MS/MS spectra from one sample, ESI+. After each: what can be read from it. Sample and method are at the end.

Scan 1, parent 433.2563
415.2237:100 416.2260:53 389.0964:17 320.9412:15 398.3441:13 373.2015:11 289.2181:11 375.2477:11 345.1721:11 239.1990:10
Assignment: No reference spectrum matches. Formula candidates: C20H37N2O8+, score 0.30. Retention time: 2.1 min.

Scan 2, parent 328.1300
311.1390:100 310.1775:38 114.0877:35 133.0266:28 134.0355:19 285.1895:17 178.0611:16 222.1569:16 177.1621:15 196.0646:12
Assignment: Best ion formula, uncertain: C16H23ClNO4+. Retention time: 2.4 min.

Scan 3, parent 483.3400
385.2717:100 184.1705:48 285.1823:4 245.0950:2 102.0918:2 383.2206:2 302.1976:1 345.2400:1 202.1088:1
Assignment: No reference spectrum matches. Formula candidates: C26H47N2O6+, score 0.12. Retention time: 3.3 min.

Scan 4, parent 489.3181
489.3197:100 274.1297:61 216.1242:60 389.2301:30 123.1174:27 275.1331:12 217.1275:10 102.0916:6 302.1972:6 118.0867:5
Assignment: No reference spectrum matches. Formula candidates: C24H45N2O8+, score 0.23. Small ions: 123.1174 C9H15+, 118.0867 C5H12NO2+. Retention time: 3.3 min.

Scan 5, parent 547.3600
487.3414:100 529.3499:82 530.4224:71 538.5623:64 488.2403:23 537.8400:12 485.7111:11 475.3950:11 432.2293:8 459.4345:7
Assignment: Best ion formula, uncertain: C30H52NaO7+. Retention time: 6.0 min.

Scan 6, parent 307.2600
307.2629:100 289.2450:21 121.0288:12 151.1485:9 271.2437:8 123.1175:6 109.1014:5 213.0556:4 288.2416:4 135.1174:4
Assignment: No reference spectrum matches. No formula scored well. Retention time: 7.0 min.

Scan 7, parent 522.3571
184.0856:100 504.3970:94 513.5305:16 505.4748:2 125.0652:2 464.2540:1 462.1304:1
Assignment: Best ion formula, uncertain: C26H53NO7P+. A better scan would help confirm this. Some main peaks are unassigned, so the spectrum may be mixed. Retention time: 7.5 min.

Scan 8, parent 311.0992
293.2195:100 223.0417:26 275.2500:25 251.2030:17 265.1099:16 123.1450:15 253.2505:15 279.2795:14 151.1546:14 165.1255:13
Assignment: Likely siloxane background ion. A better scan would help confirm this. Confidence 0.93. Retention time: 8.4 min.

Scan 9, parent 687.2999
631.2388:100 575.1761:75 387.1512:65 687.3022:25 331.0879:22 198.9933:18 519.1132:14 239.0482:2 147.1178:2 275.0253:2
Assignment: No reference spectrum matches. Formula candidates: C29H52O16P+, score 0.26. Neutral losses: C4H8 to 631.2388. Retention time: 9.8 min.

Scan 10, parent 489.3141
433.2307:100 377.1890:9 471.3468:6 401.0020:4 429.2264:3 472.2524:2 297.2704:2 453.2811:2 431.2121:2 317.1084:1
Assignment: Composition C29H46O4P+; not identified further. A better scan would help confirm this. Some main peaks are unassigned, so the spectrum may be mixed. Retention time: 12.7 min.

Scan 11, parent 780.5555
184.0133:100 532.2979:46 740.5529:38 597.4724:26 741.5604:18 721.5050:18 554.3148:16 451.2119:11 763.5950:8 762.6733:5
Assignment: Best ion formula, uncertain: C44H79NO8P+. A better scan would help confirm this. Retention time: 17.3 min.

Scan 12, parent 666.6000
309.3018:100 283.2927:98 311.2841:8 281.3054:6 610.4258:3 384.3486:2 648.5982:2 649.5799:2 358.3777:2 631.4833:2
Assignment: Likely formula C41H80NO5 ([M]+, ion C41H80NO5+). A better scan would help confirm this. Confidence 0.82. Retention time: 22.2 min.
Ranked candidates for C41H80NO5 [M]+: CCCCCCCCC=CCCCCCCCC(=O)OCC[N+](C)(CCO)CCOC(=O)CCCCCCCCCCCCCCC (in silico): 0.16; not listed: 0.84

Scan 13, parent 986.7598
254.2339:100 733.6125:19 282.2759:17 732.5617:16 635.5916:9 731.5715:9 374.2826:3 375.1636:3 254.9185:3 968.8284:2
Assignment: Best ion formula, uncertain: C59H105NO8P+. Some main peaks are unassigned, so the spectrum may be mixed. Retention time: 22.9 min.

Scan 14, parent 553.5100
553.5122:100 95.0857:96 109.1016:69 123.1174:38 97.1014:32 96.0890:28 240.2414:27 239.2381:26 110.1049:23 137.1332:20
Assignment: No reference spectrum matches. Formula candidates: C37H65N2O+, score 0.20. Small ions: 137.1332 C10H17+, 123.1174 C9H15+, 109.1016 C8H13+, 97.1014 C7H13+, 95.0857 C7H11+. Retention time: 23.1 min.

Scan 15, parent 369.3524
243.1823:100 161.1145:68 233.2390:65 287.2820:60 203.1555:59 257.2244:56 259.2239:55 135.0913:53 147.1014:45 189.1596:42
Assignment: Best ion formula, uncertain: C27H45+. A better scan would help confirm this. Some main peaks are unassigned, so the spectrum may be mixed. Retention time: 29.1 min.

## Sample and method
Organism: Homo sapiens
Acquired on: LTQ Velos ETD
Sample metadata: clinical group: reference population, no known metabolic disease; method: LC-MS/MS lipidomics, positive mode; material: cerebrospinal fluid
Dataset: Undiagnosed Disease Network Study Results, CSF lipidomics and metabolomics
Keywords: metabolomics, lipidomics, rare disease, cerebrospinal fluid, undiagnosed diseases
